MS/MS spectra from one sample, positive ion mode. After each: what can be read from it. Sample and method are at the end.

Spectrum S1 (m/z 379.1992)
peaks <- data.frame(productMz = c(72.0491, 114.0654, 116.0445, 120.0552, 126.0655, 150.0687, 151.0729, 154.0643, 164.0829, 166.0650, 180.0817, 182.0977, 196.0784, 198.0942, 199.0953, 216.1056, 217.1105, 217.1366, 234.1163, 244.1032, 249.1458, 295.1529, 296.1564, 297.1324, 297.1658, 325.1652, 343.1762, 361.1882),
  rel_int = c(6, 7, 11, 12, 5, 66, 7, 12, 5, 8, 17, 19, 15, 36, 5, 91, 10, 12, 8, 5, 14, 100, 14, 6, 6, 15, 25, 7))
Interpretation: Losses from the precursor: 2 H2O to 343.1762. Low-mass fragments fit 120.0552 C6H6N3+, 114.0654 C4H8N3O+. RT 34 s.

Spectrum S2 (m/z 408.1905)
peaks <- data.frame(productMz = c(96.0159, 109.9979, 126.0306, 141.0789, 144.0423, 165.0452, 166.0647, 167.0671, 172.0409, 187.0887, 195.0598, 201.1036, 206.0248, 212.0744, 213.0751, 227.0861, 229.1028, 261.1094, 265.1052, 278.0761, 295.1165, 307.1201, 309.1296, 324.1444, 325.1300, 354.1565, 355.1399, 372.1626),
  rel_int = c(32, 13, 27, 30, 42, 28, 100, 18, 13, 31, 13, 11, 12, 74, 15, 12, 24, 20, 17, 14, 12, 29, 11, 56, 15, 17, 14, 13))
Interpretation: Probably not a sample metabolite as such: calcium adduct ion, CaC17H33N2O5Na+. RT 42 s.

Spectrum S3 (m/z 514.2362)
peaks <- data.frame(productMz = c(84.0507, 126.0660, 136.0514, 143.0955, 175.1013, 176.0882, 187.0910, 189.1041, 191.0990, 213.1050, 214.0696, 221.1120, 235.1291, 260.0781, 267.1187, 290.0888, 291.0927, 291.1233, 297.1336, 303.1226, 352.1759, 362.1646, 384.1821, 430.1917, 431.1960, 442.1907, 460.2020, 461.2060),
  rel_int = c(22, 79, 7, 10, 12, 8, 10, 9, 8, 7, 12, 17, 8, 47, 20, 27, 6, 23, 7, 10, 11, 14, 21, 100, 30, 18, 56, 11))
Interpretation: Losses from the precursor: 3 H2O to 460.2020. Low-mass fragments fit 126.0660 C5H8N3O+. RT 50 s.

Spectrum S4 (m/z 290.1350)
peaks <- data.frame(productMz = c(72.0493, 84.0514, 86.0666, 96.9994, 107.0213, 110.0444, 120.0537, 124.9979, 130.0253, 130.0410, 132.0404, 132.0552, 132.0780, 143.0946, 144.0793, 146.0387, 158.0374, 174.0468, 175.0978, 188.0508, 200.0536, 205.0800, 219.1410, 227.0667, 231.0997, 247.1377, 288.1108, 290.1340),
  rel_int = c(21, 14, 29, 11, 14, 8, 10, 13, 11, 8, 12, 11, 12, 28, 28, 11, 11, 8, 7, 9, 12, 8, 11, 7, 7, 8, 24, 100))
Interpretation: No confident match or formula. RT 73 s.

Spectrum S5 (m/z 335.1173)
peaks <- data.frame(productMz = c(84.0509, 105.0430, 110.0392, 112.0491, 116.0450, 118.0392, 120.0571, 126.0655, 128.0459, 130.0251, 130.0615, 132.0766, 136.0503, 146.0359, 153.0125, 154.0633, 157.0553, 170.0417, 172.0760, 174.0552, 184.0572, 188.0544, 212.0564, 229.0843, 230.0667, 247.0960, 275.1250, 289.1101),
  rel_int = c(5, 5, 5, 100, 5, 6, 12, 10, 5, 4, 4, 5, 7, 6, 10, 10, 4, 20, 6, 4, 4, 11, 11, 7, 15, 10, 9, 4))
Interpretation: Low-mass fragments fit 126.0655 C5H8N3O+, 118.0392 C6H4N3+. RT 83 s.

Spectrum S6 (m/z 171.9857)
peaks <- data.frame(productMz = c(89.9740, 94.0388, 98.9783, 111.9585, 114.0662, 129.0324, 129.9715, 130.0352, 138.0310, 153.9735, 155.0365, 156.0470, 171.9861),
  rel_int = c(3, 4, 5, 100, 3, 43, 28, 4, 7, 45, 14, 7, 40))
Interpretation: Reads as inorganic or metal-containing ion. RT 85 s.

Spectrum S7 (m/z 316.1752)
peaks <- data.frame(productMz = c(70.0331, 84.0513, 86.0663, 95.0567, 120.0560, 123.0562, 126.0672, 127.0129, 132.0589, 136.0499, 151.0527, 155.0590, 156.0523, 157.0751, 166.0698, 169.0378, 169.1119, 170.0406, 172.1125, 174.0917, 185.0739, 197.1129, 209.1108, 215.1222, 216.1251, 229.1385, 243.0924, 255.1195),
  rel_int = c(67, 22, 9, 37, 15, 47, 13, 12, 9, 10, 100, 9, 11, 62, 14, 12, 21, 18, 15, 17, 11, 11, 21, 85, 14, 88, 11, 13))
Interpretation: Low-mass fragments fit 172.1125 C12H14N+, 157.0751 C10H9N2+. RT 98 s.

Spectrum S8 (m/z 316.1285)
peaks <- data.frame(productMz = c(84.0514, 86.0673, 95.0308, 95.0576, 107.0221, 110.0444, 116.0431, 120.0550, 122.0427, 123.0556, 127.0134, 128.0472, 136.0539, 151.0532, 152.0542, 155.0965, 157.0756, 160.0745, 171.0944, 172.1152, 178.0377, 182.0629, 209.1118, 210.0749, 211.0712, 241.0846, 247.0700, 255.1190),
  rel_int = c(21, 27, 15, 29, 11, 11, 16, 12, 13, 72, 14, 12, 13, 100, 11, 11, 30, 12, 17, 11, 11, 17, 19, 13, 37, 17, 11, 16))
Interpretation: Low-mass fragments fit 157.0756 C10H9N2+, 123.0556 C6H7N2O+, 120.0550 C6H6N3+. RT 110 s.

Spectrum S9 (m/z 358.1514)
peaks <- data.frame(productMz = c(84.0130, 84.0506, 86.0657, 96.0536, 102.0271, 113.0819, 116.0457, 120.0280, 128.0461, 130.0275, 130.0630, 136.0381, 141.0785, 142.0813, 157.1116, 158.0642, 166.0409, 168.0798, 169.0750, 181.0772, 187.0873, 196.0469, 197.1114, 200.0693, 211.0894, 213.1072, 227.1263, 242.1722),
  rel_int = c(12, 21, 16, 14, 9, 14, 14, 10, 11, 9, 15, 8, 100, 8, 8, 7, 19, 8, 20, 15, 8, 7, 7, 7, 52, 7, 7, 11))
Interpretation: Low-mass fragments fit 113.0819 C4H9N4+. RT 112 s.

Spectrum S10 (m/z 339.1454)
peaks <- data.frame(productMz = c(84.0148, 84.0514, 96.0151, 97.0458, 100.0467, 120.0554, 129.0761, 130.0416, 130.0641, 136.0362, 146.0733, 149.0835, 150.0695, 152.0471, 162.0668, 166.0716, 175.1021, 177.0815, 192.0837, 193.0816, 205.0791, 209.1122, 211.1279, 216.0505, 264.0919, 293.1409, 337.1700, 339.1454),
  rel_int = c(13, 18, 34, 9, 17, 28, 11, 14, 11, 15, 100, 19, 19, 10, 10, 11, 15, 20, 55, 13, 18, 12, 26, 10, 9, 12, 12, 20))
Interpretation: Low-mass fragments fit 120.0554 C6H6N3+. RT 114 s.

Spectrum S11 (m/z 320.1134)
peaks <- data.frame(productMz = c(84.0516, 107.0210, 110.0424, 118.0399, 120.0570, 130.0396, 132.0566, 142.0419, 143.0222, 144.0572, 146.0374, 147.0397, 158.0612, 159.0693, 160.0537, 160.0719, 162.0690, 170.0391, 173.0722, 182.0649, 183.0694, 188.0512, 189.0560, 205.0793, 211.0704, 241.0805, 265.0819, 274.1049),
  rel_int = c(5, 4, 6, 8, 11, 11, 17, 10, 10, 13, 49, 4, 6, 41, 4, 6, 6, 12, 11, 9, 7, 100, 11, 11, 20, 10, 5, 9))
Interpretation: Low-mass fragments fit 130.0396 C7H4N3+, 118.0399 C6H4N3+. RT 118 s.

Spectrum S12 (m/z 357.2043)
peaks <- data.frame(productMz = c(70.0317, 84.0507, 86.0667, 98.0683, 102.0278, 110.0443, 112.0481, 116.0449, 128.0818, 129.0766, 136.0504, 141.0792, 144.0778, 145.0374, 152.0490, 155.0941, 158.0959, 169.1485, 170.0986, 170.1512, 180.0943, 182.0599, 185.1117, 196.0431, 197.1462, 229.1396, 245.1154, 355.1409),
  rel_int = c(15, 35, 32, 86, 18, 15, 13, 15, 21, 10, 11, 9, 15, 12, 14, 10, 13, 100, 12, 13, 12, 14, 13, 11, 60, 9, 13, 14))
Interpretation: Low-mass fragments fit 158.0959 C11H12N+, 128.0818 C5H10N3O+. RT 133 s.

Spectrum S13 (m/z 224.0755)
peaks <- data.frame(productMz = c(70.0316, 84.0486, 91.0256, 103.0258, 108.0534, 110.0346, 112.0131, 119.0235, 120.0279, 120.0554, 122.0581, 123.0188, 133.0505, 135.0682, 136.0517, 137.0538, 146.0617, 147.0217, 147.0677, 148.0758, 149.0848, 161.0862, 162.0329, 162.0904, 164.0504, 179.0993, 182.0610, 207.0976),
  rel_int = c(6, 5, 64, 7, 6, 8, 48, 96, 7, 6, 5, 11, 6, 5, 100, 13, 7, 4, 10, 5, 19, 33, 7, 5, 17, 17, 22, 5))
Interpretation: Low-mass fragments fit 110.0346 C4H4N3O+. RT 142 s.

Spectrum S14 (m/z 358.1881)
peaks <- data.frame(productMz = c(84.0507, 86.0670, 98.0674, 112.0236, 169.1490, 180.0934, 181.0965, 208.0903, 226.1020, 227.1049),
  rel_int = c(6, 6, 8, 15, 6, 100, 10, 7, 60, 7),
  annotation = c(NA, NA, NA, NA, NA, "C14H12+•", NA, NA, NA, NA))
Interpretation: Ion formula probably C18H24N5O3+. RT 146 s.

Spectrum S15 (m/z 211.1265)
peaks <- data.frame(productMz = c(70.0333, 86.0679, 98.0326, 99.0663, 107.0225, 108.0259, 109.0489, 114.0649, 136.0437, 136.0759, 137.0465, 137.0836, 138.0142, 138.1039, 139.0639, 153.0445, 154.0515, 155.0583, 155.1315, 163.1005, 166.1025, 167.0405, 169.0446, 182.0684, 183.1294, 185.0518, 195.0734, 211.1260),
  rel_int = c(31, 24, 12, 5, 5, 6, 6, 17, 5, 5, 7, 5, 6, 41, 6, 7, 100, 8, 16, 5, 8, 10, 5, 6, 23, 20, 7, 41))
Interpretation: Low-mass fragments fit 109.0489 C3H9O4+. RT 158 s.

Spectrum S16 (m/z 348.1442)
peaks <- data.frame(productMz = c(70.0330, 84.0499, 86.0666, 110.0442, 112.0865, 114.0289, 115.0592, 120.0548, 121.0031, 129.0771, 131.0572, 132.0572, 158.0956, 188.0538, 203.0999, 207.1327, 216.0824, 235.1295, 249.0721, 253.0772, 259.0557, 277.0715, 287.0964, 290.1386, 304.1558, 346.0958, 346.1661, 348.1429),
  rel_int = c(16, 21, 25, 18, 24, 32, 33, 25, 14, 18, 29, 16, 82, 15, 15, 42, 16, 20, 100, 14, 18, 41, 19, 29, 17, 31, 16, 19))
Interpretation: Low-mass fragments fit 158.0956 C11H12N+, 120.0548 C6H6N3+, 112.0865 C5H10N3+. RT 166 s.

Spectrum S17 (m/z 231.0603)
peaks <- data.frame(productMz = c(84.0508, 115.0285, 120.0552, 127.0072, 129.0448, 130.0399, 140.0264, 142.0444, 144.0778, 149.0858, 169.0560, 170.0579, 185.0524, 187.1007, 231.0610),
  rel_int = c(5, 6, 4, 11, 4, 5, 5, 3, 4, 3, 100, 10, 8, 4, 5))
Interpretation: Ranked ion formulas (unconfirmed): C12H11N2OS+ (37% of fragment height). RT 166 s.

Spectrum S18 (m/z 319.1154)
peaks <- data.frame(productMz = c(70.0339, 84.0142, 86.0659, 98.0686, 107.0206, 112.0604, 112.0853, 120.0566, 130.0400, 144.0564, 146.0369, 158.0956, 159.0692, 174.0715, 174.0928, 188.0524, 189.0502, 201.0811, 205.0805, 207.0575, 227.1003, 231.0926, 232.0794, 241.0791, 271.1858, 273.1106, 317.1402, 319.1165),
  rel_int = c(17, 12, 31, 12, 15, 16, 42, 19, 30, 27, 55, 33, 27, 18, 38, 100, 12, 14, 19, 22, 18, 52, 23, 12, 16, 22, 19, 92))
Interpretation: Losses from the precursor: CH2O2 to 273.1106. Low-mass fragments fit 158.0956 C11H12N+. RT 167 s.

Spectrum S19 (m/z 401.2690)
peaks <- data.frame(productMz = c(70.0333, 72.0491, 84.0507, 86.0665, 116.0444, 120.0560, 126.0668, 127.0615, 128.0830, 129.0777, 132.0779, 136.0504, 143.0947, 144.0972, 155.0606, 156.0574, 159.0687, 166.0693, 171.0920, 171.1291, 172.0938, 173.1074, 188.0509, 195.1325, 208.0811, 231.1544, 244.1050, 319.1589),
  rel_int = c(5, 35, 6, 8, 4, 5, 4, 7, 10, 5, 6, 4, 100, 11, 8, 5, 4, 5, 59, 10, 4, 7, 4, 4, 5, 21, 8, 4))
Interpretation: Low-mass fragments fit 173.1074 C11H13N2+, 171.0920 C11H11N2+. RT 171 s.

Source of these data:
Sample origin: Amycolatopsis sp. AA4
Mass spectrometer: impact HD
Method: C18 reversed phase, positive ESI, Q-TOF (impact HD)
Medium: ISP2 agar
Genome: CP024894
Time: 4 days
Strain: AA4
Extract: 50% methanol in water
Project: Amycolatopsis sp AA4 - small dataset
